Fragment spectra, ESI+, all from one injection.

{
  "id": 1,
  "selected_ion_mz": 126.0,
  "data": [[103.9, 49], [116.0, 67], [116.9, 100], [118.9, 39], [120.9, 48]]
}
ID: Likely inorganic or metal-containing ion. RT = 64 s

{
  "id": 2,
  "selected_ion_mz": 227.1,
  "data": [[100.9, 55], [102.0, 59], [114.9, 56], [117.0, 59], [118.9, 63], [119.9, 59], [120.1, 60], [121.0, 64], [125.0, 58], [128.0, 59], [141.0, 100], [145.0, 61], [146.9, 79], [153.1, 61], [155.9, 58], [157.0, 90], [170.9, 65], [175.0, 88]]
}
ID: Tentative composition C11H12N2NaO2+. This ion alone may not settle the call. RT = 91 s

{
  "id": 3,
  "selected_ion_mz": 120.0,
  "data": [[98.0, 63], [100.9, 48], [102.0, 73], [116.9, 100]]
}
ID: Likely inorganic or metal-containing ion. RT = 99 s

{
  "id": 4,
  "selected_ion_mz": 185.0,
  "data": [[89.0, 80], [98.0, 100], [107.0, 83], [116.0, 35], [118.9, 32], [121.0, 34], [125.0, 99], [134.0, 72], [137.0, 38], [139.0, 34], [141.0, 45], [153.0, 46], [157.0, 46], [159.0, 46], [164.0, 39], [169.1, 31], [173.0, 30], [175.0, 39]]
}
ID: Likely inorganic or metal-containing ion. RT = 114 s

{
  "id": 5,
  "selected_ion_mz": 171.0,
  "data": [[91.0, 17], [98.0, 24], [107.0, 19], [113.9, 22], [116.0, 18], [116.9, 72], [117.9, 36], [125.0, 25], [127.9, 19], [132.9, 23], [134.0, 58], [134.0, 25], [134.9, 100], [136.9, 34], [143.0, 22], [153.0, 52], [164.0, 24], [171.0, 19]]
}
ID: Likely inorganic or metal-containing ion. RT = 124 s

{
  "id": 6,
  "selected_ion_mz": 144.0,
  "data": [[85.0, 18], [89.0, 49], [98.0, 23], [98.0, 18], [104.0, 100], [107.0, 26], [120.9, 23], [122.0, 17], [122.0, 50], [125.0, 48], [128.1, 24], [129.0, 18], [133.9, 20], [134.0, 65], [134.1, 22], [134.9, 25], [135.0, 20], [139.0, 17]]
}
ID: Likely inorganic or metal-containing ion. RT = 270 s

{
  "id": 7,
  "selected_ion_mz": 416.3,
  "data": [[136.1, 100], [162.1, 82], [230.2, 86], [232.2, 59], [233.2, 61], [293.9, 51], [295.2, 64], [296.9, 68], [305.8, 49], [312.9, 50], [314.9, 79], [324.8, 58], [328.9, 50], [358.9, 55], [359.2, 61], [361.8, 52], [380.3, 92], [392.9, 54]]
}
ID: [M+H]+ of C25H37NO4; best candidate, uncertain: Salmeterol, OCc1cc(C(O)CNCCCCCCOCCCCc2ccccc2)ccc1O. RT = 282 s

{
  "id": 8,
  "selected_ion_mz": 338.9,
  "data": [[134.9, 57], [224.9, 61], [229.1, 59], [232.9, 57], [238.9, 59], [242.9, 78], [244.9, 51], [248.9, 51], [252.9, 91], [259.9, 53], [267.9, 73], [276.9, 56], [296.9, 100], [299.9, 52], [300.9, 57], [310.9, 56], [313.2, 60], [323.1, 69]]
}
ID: Likely inorganic or metal-containing ion. RT = 289 s

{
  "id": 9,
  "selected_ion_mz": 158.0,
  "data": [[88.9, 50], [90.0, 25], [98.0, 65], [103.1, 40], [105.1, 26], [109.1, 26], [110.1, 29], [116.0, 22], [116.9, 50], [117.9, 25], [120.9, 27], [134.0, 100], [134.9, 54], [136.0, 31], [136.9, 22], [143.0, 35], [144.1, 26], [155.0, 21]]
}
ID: Likely inorganic or metal-containing ion. RT = 305 s

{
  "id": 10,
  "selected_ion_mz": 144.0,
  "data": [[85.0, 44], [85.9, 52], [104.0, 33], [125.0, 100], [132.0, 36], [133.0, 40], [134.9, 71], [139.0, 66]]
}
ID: Likely inorganic or metal-containing ion. RT = 333 s

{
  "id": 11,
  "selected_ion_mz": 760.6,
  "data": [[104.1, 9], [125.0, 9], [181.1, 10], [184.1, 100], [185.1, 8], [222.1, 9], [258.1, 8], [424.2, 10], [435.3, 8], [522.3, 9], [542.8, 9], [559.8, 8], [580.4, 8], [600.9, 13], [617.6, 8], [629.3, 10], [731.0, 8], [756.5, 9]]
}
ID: Probably PC 34:1, C42H82NO8P, as [M+H]+. RT = 369 s

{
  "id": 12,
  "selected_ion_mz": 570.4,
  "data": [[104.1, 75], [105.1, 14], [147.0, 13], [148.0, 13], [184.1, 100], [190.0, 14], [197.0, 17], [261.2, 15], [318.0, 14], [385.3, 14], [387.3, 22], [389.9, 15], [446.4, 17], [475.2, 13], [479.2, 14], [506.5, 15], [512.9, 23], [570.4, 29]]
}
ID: A weak lead: LPC 22:5, C30H52NO7P, [M+H]+. RT = 373 s

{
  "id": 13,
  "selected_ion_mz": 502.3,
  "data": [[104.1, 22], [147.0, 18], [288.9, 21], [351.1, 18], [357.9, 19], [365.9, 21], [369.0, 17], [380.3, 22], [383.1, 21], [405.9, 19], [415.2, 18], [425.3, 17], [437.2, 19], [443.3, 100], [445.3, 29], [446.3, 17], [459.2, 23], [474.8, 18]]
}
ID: Tentative composition C24H50NNaO6P+. This ion alone may not settle the call. RT = 387 s

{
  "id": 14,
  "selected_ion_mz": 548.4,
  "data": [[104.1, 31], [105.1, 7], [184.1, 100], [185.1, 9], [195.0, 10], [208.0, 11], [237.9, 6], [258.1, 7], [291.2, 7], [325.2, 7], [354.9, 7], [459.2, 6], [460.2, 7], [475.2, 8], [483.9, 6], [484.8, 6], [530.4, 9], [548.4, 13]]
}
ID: The ion is C28H55NO7P+. RT = 395 s

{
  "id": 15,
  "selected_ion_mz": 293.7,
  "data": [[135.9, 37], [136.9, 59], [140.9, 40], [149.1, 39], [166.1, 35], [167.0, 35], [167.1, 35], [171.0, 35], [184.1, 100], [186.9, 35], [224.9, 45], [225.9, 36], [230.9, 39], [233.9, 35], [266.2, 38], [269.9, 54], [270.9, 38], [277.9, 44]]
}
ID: Likely inorganic or metal-containing ion. RT = 396 s

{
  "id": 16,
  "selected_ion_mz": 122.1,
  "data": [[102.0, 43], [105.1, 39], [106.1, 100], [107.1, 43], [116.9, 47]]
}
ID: The ion is C8H12N+. RT = 399 s

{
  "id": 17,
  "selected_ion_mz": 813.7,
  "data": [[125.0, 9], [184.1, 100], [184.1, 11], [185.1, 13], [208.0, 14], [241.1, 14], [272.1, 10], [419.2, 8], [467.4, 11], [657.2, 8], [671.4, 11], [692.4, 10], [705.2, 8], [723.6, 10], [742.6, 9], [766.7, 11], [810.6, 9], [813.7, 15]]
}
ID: Tentative composition C47H94N2O6P+. RT = 416 s

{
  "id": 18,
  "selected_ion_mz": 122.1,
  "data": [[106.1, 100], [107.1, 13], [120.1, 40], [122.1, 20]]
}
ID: Tentative composition C8H12N+. Possibly formed in the source. RT = 431 s

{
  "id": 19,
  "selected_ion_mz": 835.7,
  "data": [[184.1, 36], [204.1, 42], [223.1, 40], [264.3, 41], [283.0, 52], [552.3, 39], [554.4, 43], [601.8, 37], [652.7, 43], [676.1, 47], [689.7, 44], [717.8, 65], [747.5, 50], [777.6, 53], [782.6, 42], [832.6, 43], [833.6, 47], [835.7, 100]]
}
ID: Tentative composition C47H93N2NaO6P+. This ion alone may not settle the call. RT = 446 s

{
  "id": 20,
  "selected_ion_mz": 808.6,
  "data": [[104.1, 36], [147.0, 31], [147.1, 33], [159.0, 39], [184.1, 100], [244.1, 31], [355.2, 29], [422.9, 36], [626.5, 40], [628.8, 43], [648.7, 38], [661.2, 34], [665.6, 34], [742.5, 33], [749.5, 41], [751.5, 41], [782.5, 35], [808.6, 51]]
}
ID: Tentative composition C44H84NNaO8P+. This ion alone may not settle the call. RT = 448 s

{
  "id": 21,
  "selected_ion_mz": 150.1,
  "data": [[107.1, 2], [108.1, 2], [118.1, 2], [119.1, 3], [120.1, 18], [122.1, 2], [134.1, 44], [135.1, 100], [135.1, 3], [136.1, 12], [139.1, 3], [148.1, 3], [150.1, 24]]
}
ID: Tentative composition C10H16N+. This scan alone may not settle the call. RT = 453 s

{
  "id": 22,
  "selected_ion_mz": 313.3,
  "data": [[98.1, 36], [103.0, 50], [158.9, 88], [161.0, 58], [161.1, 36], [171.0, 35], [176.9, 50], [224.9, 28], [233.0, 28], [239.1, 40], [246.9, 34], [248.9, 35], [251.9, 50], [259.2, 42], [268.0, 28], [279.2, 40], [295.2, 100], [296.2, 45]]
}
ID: Tentative composition C19H37O3+. This ion alone may not settle the call. RT = 459 s

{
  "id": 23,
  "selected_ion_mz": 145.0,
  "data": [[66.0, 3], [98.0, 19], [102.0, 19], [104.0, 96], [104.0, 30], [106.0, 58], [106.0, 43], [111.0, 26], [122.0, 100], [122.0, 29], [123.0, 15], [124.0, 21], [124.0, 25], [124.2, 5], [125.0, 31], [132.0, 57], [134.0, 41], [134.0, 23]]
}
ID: Likely inorganic or metal-containing ion. RT = 475 s

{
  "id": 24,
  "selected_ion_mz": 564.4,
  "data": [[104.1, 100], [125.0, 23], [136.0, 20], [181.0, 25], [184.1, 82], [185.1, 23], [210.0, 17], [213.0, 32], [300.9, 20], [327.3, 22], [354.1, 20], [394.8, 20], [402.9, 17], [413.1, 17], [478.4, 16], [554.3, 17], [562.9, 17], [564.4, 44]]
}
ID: A weak lead: LPC O-22:1, C30H62NO6P, [M+H]+. RT = 478 s

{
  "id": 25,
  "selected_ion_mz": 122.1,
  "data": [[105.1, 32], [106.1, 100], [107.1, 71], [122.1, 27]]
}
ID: Likely formula C8H11N ([M+H]+, ion C8H12N+). RT = 478 s

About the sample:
Organism or sample type: Homo sapiens
Mass spectrometer: maXis
Clinical group: cystic fibrosis
Material: sputum
Method: maXis qTOF, positive mode
Extract: ethyl acetate then methanol
Data set: 4y longitudinal
Tags: cystic fibrosis, sputum
